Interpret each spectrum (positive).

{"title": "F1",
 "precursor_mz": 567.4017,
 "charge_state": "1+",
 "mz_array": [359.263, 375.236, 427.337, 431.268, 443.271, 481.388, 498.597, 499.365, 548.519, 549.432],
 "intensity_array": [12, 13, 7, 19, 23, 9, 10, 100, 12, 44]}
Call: Tentative composition C36H55O5+. A better scan would help confirm this. Some main peaks are unassigned, so the spectrum may be mixed. Retention time: 12.5 min.

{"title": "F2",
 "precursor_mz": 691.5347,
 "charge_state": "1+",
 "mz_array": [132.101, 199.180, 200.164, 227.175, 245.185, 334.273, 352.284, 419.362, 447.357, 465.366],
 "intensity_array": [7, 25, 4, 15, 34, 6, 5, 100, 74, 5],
 "assignment": ["C6H14NO2+", "C11H23N2O+", "C11H22NO2+", "C12H23N2O2+", "C12H25N2O3+", "C21H36NO2+", "C21H38NO3+", "C26H47N2O2+", "C27H47N2O3+", "C27H49N2O4+"]}
Call: Tentative composition C39H71N4O6+. Retention time: 12.5 min.

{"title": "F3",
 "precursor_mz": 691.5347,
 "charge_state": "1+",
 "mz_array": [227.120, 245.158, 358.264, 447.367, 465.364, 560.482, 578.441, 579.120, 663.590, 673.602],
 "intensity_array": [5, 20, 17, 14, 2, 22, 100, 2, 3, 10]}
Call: Reads as inorganic or metal-containing ion. A better scan would help confirm this. Retention time: 12.5 min.

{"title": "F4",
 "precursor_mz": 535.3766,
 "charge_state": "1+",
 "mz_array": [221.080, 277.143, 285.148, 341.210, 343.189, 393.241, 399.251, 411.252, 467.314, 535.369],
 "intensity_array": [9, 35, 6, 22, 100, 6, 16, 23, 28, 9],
 "assignment": ["C12H13O4+", "C16H21O4+", "C18H21O3+", "C22H29O3+", "C21H27O4+", "C26H33O3+", "C25H35O4+", "C26H35O4+", "C30H43O4+ (C5H8 lost)", ""]}
Call: Tentative composition C35H51O4+. Likely class: Prenol lipids. Retention time: 12.5 min.

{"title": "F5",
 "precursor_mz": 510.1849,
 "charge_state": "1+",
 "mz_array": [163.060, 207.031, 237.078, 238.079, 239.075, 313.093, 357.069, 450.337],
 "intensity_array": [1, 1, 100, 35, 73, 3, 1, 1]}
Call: Candidate ion formulas, none certain: C26H28N3O8+ (score 0.27, explains 96%). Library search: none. Retention time: 12.5 min.

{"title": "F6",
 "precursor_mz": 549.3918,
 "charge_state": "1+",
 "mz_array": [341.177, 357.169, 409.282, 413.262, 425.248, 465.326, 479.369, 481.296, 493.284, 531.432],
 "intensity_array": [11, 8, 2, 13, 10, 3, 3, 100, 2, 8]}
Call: Tentative composition C36H53O4+. A better scan would help confirm this. Some main peaks are unassigned, so the spectrum may be mixed. Retention time: 12.6 min.

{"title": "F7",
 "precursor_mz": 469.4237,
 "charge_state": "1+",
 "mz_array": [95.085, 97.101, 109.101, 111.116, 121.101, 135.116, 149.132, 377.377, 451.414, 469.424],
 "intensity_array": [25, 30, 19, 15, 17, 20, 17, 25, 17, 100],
 "assignment": ["C7H11+", "C7H13+", "C8H13+", "C8H15+", "C9H13+", "C10H15+", "C11H17+", "C26H49O+ (C3H8O3 lost)", "C29H55O3+ (H2O lost)", "C29H57O4+ precursor"]}
Call: A weak lead: MG 26:1, C29H56O4, [M+H]+. Retention time: 12.6 min.

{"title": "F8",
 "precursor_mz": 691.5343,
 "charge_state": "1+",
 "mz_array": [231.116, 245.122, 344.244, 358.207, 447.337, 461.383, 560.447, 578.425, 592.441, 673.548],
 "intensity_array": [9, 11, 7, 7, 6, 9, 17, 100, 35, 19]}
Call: Reads as inorganic or metal-containing ion. A better scan would help confirm this. Retention time: 12.7 min.

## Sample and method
Source given for the study: soil microbial community
Instrument: LTQ Orbitrap Velos Pro
Method: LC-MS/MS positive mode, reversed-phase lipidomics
Material: arid grassland soil
Time: 0 min after wet-up
Treatment: dry soil, no rewetting
Study: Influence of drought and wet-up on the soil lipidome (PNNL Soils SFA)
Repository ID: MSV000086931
